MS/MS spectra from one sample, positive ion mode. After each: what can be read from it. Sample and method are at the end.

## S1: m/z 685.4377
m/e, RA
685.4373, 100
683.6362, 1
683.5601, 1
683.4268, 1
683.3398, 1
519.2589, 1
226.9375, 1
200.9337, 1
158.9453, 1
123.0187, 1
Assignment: Ion formula C42H63NaO4P+; adduct and structure open. Another ion of the same compound would help confirm this. Eluted at 7.9 min.

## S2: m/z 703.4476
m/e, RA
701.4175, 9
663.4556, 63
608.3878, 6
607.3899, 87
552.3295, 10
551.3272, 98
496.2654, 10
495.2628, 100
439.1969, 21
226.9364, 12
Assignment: Fragments: 663.4556 C42H64O4P+, 495.2628 C28H41NaO4P+. Best ion formula, uncertain: C42H65NaO5P+. Estimated probability 0.87. Eluted at 8.4 min.

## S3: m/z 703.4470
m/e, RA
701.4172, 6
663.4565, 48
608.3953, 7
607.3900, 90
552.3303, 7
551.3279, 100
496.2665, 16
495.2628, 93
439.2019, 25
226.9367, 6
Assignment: Best ion formula, uncertain: C42H65NaO5P+. Estimated probability 0.87. Eluted at 8.4 min.

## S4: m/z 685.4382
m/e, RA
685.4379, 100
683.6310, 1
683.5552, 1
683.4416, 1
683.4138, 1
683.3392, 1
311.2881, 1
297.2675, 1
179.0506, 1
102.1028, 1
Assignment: Ion formula C42H63NaO4P+; adduct and structure open. Another ion of the same compound would help confirm this. Eluted at 7.9 min.

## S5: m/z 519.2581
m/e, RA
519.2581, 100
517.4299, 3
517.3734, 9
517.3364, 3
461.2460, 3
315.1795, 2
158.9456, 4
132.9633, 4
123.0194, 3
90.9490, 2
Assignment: Best ion formula, uncertain: C27H34F3N4O3+. A better scan would help confirm this. Eluted at 8.0 min.

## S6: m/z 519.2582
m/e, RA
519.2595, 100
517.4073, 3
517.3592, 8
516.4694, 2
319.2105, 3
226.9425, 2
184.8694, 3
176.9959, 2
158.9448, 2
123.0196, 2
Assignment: Best ion formula, uncertain: C27H34F3N4O3+. A better scan would help confirm this. Eluted at 8.1 min.

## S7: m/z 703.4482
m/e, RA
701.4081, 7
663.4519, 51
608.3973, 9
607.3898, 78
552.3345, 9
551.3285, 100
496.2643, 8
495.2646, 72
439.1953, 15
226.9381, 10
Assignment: Best ion formula, uncertain: C42H65NaO5P+. Estimated probability 0.87. Eluted at 8.5 min.

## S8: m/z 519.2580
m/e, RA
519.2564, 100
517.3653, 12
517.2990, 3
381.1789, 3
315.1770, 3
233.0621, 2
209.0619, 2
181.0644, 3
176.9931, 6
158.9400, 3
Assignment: Best ion formula, uncertain: C27H34F3N4O3+. A better scan would help confirm this. Eluted at 8.1 min.

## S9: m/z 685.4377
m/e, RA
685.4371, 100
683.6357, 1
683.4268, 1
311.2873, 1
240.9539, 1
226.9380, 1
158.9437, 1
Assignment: Ion formula C42H63NaO4P+; adduct and structure open. Another ion of the same compound would help confirm this. Eluted at 8.0 min.

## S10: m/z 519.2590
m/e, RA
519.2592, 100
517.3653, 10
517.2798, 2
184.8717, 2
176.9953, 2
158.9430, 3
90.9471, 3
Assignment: Best ion formula, uncertain: C27H34F3N4O3+. A better scan would help confirm this. Eluted at 8.1 min.

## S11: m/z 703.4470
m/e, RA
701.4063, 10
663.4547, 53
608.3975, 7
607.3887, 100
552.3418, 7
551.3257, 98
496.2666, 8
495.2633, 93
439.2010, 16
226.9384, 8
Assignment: Fragments: 663.4547 C42H64O4P+, 607.3887 C36H57NaO4P+, 551.3257 C32H49NaO4P+, 495.2633 C28H41NaO4P+. Best ion formula, uncertain: C42H65NaO5P+. Estimated probability 0.87. Eluted at 8.4 min.

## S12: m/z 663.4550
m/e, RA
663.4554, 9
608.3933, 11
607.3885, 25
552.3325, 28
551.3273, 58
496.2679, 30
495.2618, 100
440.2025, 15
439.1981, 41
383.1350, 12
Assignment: Ion formula C42H64O4P+; adduct and structure open. A better scan would help confirm this. Eluted at 8.5 min.

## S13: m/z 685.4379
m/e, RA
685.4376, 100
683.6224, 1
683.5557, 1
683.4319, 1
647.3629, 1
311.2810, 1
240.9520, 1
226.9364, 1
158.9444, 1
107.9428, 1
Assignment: Ion formula C42H63NaO4P+; adduct and structure open. Another ion of the same compound would help confirm this. Eluted at 7.9 min.

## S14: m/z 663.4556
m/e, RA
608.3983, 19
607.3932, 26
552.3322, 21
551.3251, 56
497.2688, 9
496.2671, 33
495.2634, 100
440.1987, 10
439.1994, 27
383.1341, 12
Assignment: Ion formula C42H64O4P+; adduct and structure open. Eluted at 8.4 min.

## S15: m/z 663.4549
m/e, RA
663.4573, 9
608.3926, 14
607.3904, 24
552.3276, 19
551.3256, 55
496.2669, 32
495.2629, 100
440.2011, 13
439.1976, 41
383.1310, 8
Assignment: Ion formula C42H64O4P+; adduct and structure open. A better scan would help confirm this. Eluted at 8.4 min.

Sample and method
Sample origin: Staphylococcus sp.
Acquired on: impact HD
Run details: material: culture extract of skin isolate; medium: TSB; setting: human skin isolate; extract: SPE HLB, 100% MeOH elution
Data set: Human Skin Microbiome Isolates
Tags: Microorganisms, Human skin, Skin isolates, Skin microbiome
